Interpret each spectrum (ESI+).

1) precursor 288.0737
# Major, > 25 %
126.022 [C2H8NO3S+] 138.022 [C3H8NO3S+] 168.033 [C4H10NO4S+] 169.986 252.053 [C8H14NO6S+ (loss of 2 H2O)] 270.064 [C8H16NO7S+ (loss of H2O)]
# Moderate, 5–25 %
85.029 [C4H5O2+] 97.028 [C5H5O2+] 120.966 164.008 199.993 204.033 [C7H10NO4S+ (loss of CH8O4)] 234.043 [C8H12NO5S+ (loss of 3 H2O)] 271.066
Annotation: Ion C8H18NO8S+, likely [M+H]+ of C8H17NO8S; structure open. This scan alone may not settle the call. Eluted at 0.8 min.
Structure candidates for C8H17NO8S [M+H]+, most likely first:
  0.19 O=C(CNCCS(=O)(=O)O)C(O)C(O)C(O)CO
  0.10 O=CC(NCCS(=O)(=O)O)C(O)C(O)C(O)CO (in silico)
  0.71 none of these

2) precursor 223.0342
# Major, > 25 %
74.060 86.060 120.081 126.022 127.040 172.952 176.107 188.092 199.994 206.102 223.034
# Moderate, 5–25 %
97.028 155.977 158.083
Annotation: No formula scored well. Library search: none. Eluted at 0.7 min.

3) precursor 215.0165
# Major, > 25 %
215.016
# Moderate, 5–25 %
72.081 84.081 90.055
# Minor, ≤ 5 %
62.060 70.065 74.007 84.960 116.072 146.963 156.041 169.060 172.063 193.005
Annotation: No formula scored well. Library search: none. Eluted at 0.4 min.

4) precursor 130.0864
# Major, > 25 %
84.044 [C4H6NO+ (loss of C2H6O)] 84.081 [C5H10N+ (loss of CH2O2)] 130.086 [C6H12NO2+ (precursor)]
# Moderate, 5–25 %
72.937 85.084 86.096 [C5H12N+ (loss of CO2)] 87.004 90.948 97.008 112.112 113.964 122.019
# Minor, ≤ 5 %
125.961
Annotation: Ion formula C6H12NO2+; adduct and structure open. This scan alone may not settle the call. Eluted at 0.3 min.

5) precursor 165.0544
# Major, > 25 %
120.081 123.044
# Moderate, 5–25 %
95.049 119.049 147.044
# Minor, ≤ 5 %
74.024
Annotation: Precursor loses C2H2O to 123.044, CH2O2 to 119.049. No formula scored well. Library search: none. Eluted at 0.5 min.

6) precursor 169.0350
# Major, > 25 %
169.036 [C5H5N4O3+ (precursor)]
# Moderate, 5–25 %
124.087 126.030 [C4H4N3O2+ (loss of HNCO)] 141.041 [C4H5N4O2+ (loss of CO)] 144.998 152.009
# Minor, ≤ 5 %
56.965 89.071 95.061 109.077 147.947 150.981 151.050 152.032 [C5H4N4O2+•]
Annotation: [M+H]+ of C5H4N4O3, probably Uric acid, O=c1[nH]c(=O)c2[nH]c(O)nc2[nH]1. Eluted at 0.9 min.
Structure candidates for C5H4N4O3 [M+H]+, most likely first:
  0.80 Uric acid, O=c1[nH]c(=O)c2[nH]c(O)nc2[nH]1
  0.20 none of these

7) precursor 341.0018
# Major, > 25 %
98.984 [H4O4P+] 109.029 [C6H5O2+] 127.039 [C6H7O3+] 188.071 207.006 322.992 [C6H13O11P2+ (loss of H2O)]
# Moderate, 5–25 %
81.034 [C5H5O+] 104.108 146.062 189.076 205.101 225.020 239.966 [C5H5O9P+•] 304.987
Annotation: Ion C6H15O12P2+, likely [M+H]+ of C6H14O12P2; structure open. Class: Organooxygen compounds. Eluted at 1.0 min.
Structure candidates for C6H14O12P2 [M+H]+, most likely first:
  0.27 1,6-di-O-phosphono-fructose, O=C(COP(=O)(O)O)C(O)C(O)C(O)COP(=O)(O)O
  0.14 O=C(C(CO)OP(=O)(O)O)C(O)C(O)COP(=O)(O)O
  0.13 Fosfructose, O=P(O)(O)OCC1OC(O)(COP(=O)(O)O)C(O)C1O
  0.10 O=C(CO)C(OP(=O)(O)O)C(O)C(O)COP(=O)(O)O
  0.09 O=CC(O)(COP(=O)(O)O)C(O)C(O)COP(=O)(O)O
  0.27 none of these

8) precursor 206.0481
# Major, > 25 %
100.022 [C4H6NS+] 114.037 [C5H8NS+ (loss of C2H4O4)] 120.081 132.012 [C4H6NO2S+ (loss of C3H6O2)] 142.032 [C6H8NOS+ (loss of CH2O2 + H2O)] 146.027 [C5H8NO2S+ (loss of C2H4O2)] 146.982 188.038 [C7H10NO3S+ (loss of H2O)]
# Moderate, 5–25 %
84.044 [C4H6NO+] 86.006 [C3H4NS+] 104.107 130.050 [C5H8NO3+ (loss of C2H4OS)] 160.043 [C6H10NO2S+ (loss of CH2O2)] 166.086
Annotation: Ion C7H12NO4S+, likely [M+H]+ of C7H11NO4S; structure open. Class: Carboxylic acids and derivatives. Eluted at 0.6 min.
Structure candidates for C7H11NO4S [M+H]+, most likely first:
  0.07 CC(C(=O)O)C1NC(C(=O)O)CS1 (in silico)
  0.07 O=C(O)CCC1NC(C(=O)O)CS1 (in silico)
  0.86 none of these

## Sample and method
Organism or sample type: Mus musculus
Instrument: Q-Exactive
Study design: Lung tissue from male LDLR knockout mice on a high-fat diet was extracted for small molecules. Mice were exposed to intermittent hypoxia/hypercapnia (IHH) in a chamber or kept in air on the counter, for 4, 6 or 8 weeks.
Preparation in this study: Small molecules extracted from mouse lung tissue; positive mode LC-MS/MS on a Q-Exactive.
Latitude and longitude as deposited: 32.84 N, 117.26 W
Setting: In chamber
Material: lung tissue
Method: positive mode LC-MS/MS, Q-Exactive
Genotype: LDLR knockout
Treatment: intermittent hypoxia/hypercapnia (IHH)
Time: 6 weeks
Medium: high-fat diet
Study: Mouse Lung Tissue Extract
Keywords: Mouse, Lung
